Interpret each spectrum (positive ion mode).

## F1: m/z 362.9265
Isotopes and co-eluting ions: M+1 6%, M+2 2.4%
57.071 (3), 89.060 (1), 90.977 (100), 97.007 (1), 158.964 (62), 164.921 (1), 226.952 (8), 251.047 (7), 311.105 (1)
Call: Reads as salt cluster ion (C5H5O10Na6+). Eluted at 9.7 min. Energy setting: 27.5.

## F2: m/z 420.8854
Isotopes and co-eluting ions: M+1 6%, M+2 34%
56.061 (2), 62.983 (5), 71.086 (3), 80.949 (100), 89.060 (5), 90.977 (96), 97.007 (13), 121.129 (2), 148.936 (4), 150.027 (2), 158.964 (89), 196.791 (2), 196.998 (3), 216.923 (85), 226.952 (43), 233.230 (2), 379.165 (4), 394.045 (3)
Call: Reads as inorganic or metal-containing ion. Eluted at 9.7 min. Energy setting: 27.5.

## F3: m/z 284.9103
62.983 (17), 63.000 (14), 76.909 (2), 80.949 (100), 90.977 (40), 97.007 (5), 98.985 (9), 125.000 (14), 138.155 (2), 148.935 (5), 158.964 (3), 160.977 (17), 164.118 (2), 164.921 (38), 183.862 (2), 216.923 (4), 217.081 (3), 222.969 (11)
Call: Reads as inorganic or metal-containing ion. The spectrum may be mixed. Eluted at 9.7 min. Energy setting: 27.5.

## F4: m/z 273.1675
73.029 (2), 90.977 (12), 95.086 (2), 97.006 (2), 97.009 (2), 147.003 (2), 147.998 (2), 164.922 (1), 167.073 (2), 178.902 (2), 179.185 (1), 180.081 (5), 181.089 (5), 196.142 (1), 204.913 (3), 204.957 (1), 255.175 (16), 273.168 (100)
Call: Composition C12H26NaO5+; not identified further. This ion alone may not settle the call. The spectrum may be mixed. Eluted at 9.7 min. Energy setting: 27.5.

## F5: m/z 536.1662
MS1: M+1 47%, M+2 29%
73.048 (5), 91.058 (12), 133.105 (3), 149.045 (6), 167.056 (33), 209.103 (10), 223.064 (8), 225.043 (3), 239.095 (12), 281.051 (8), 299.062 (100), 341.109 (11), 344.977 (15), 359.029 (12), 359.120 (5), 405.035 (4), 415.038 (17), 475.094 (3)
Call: Reads as siloxane background ion. Eluted at 9.7 min. Energy setting: 27.5.

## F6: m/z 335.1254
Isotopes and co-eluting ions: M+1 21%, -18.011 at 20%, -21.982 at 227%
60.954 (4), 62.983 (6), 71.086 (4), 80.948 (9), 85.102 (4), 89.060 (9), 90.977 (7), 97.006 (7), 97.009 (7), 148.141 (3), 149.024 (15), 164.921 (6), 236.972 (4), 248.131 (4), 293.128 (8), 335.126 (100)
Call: Reads as calcium adduct ion (CaC12H25NO7+). Eluted at 9.8 min. Energy setting: 27.5.

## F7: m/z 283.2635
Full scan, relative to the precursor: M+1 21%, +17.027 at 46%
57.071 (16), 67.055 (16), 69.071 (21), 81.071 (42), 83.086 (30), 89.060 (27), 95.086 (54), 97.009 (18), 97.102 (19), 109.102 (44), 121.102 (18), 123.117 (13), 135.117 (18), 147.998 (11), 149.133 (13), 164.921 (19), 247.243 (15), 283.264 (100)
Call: C18H35O2+; most likely C18H34O2 as [M+H]+. No structure assigned. Eluted at 9.8 min. Energy setting: 27.5.
Fragment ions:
  57.071 = C4H9+
  67.055 = C5H7+
  69.071 = C5H9+
  81.071 = C6H9+
  83.086 = C6H11+
  95.086 = C7H11+
  97.102 = C7H13+
  109.102 = C8H13+
  121.102 = C9H13+
  123.117 = C9H15+
  135.117 = C10H15+
  149.133 = C11H17+
  247.243 = C18H31+
  283.264 = C18H35O2+ precursor

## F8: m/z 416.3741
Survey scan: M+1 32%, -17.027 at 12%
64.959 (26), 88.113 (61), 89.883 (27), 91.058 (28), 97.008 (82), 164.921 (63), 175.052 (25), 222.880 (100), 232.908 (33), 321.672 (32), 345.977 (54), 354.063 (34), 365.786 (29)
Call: Ion formula probably C24H50NO4+. Some main peaks are unassigned, so the spectrum may be mixed. Eluted at 9.8 min. Energy setting: 27.5.

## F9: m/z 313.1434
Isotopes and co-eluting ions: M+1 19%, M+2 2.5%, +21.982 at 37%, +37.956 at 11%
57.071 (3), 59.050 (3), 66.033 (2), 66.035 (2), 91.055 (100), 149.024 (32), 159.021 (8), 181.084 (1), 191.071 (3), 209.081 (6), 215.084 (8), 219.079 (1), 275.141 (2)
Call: Likely Benzyl butyl phthalate, CCCCOC(=O)c1ccccc1C(=O)OCc1ccccc1 or a close isomer (C19H20O4, [M+H]+). Likely class: Benzene and substituted derivatives. Eluted at 9.8 min. Energy setting: 27.5.
Fragment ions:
  91.055 = C7H7+
  149.024 = C8H5O3+
  209.081 = C11H13O4+
Structure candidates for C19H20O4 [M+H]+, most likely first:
  Benzyl butyl phthalate, CCCCOC(=O)c1ccccc1C(=O)OCc1ccccc1: 0.83
  something else: 0.17

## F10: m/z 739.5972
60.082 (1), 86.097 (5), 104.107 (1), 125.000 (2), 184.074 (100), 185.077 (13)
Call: Formula candidates: C39H84N2O8P+ (94% of fragment height). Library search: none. The spectrum may be mixed. Eluted at 9.9 min. Energy setting: 27.5.

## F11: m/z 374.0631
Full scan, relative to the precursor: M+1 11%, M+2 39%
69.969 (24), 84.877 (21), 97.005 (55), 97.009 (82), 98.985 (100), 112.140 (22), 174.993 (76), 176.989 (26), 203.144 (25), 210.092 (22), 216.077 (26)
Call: Reads as inorganic or metal-containing ion. A better scan would help confirm this. Eluted at 9.9 min. Energy setting: 27.5.

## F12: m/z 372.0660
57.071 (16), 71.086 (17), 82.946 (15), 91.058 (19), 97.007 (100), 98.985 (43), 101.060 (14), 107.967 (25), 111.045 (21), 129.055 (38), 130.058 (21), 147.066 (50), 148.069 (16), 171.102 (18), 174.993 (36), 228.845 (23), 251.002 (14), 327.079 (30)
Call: Small ions: 171.102 C9H15O3+, 147.066 C6H11O4+, 129.055 C6H9O3+, 111.045 C6H7O2+, 101.060 C5H9O2+. Formula candidates: C15H19NO6PS+ (65% of fragment height). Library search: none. The spectrum may be mixed. Eluted at 9.9 min. Energy setting: 27.5.

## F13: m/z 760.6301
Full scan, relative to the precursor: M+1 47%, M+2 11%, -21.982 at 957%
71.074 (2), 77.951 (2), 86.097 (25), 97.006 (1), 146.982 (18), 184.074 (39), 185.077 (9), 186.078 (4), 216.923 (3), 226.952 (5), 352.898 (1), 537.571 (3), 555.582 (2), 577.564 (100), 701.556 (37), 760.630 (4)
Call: Losses from the precursor: C3H9N to 701.556. Small ions: 86.097 C5H12N+. No formula scored well. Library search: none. Eluted at 9.9 min. Energy setting: 27.5.

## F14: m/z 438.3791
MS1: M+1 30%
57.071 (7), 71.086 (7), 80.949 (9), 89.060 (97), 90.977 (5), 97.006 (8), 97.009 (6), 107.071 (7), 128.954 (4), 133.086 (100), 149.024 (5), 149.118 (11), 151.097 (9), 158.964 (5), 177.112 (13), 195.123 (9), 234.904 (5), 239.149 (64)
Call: C23H52NO6+; most likely C23H48O6 as [M+NH4]+. No structure assigned. Likely class: Organooxygen compounds. Eluted at 10.0 min. Energy setting: 27.5.
Fragment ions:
  57.071 = C4H9+
  71.086 = C5H11+
  107.071 = C4H11O3+
  149.118 = C7H17O3+
  151.097 = C6H15O4+
  195.123 = C8H19O5+
  239.149 = C10H23O6+
Structure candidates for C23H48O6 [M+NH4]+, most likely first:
  2-[2-[2-[2-(2-tridecoxyethoxy)ethoxy]ethoxy]ethoxy]ethanol, CCCCCCCCCCCCCOCCOCCOCCOCCOCCO: 0.13
  CCCCCCCCCCCC(C)OCCOCCOCCOCCOCCO (in silico): 0.08
  CCCCCCCC(CCCCC)OCCOCCOCCOCCOCCO: 0.03
  something else: 0.76

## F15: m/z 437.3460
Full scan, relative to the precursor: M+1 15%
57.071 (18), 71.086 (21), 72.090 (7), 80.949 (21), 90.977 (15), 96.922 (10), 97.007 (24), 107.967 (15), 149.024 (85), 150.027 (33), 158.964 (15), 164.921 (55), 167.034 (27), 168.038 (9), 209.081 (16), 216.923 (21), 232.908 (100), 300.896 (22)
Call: Composition C26H46NO4+; not identified further. What was isolated is the M+1 isotope of that ion. Eluted at 10.0 min. Energy setting: 27.5.

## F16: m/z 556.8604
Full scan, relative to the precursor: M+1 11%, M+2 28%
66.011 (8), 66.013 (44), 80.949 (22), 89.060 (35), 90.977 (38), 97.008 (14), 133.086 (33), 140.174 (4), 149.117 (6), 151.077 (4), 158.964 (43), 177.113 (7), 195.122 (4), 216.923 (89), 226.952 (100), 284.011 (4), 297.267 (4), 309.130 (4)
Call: Reads as inorganic or metal-containing ion. Eluted at 10.1 min. Energy setting: 27.5.

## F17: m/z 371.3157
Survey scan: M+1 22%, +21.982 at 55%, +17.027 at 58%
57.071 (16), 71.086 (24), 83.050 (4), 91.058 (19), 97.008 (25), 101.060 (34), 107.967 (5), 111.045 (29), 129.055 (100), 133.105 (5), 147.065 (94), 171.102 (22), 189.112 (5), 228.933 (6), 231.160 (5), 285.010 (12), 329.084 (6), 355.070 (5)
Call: Likely Di(2-ethylhexyl) adipate, CCCCC(CC)COC(=O)CCCCC(=O)OCC(CC)CCCC (C22H42O4, [M+H]+). Likely class: Fatty Acyls. Eluted at 10.1 min. Energy setting: 27.5.
Fragment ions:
  57.071 = C4H9+
  71.086 = C5H11+
  101.060 = C5H9O2+
  111.045 = C6H7O2+
  129.055 = C6H9O3+
  147.065 = C6H11O4+
  171.102 = C9H15O3+
  189.112 = C9H17O4+
  231.160 = C12H23O4+
Structure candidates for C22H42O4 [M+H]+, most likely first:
  Di(2-ethylhexyl) adipate, CCCCC(CC)COC(=O)CCCCC(=O)OCC(CC)CCCC: 0.85
  something else: 0.15

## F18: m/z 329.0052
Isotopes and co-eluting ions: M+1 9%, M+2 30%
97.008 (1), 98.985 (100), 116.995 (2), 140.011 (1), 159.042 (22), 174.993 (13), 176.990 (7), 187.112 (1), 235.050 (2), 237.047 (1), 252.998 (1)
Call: Ion formula probably C9H19Cl3O4P+. What was isolated is the M+2 isotope of that ion. Eluted at 10.1 min. Energy setting: 27.5.

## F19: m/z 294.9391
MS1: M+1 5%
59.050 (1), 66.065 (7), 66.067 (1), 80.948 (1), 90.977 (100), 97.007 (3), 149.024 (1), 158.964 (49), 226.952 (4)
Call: Reads as inorganic or metal-containing ion. Eluted at 10.2 min. Energy setting: 27.5.

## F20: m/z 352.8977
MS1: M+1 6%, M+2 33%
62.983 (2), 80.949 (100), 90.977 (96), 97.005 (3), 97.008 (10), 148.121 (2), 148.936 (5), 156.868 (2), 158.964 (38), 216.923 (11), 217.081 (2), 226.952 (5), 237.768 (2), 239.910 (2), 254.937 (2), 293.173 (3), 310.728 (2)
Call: Reads as inorganic or metal-containing ion. Eluted at 10.2 min. Energy setting: 27.5.

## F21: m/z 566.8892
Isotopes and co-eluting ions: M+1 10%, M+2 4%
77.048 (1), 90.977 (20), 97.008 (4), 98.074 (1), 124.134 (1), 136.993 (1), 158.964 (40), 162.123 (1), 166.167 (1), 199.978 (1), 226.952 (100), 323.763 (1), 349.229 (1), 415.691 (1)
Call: Reads as inorganic or metal-containing ion. Eluted at 10.2 min. Energy setting: 27.5.

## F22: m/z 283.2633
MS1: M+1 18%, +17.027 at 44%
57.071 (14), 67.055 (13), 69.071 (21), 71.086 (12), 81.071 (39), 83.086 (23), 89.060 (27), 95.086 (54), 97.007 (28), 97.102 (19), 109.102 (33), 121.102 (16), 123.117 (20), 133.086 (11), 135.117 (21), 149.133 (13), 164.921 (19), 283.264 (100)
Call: C18H35O2+; most likely C18H34O2 as [M+H]+. No structure assigned. Eluted at 10.2 min. Energy setting: 27.5.
Fragment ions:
  57.071 = C4H9+
  67.055 = C5H7+
  69.071 = C5H9+
  71.086 = C5H11+
  81.071 = C6H9+
  83.086 = C6H11+
  95.086 = C7H11+
  97.102 = C7H13+
  109.102 = C8H13+
  121.102 = C9H13+
  123.117 = C9H15+
  135.117 = C10H15+
  149.133 = C11H17+
  283.264 = C18H35O2+ precursor

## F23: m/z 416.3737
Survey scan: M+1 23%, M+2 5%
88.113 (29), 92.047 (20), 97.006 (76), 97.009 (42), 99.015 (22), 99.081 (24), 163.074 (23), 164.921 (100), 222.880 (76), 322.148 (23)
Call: Ion formula probably C24H50NO4+. Some main peaks are unassigned, so the spectrum may be mixed. Eluted at 10.2 min. Energy setting: 27.5.

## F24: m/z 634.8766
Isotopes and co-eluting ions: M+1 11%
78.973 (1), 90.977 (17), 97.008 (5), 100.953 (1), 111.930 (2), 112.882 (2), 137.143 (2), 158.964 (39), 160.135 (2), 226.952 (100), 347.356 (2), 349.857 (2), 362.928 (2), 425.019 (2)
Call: Reads as inorganic or metal-containing ion. Eluted at 10.2 min. Energy setting: 27.5.

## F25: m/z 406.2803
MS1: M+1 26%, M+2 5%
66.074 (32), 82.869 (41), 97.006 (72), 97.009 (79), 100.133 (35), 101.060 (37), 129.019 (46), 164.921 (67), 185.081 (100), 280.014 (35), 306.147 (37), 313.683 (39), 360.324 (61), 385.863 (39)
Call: Ion formula probably C20H40NO7+. This spectrum alone may not be enough to confirm it. Some main peaks are unassigned, so the spectrum may be mixed. Eluted at 10.2 min. Energy setting: 27.5.

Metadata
Source: Homo sapiens
Mass spectrometer: Thermo Q Exactive Orbitrap
Method: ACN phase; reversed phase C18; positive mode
Strain: TERT-hWA
Treatment: adipogenic differentiation cocktail
Material: Adipocyte spheroids
Time: day 0
Extract: ACN phase
Title: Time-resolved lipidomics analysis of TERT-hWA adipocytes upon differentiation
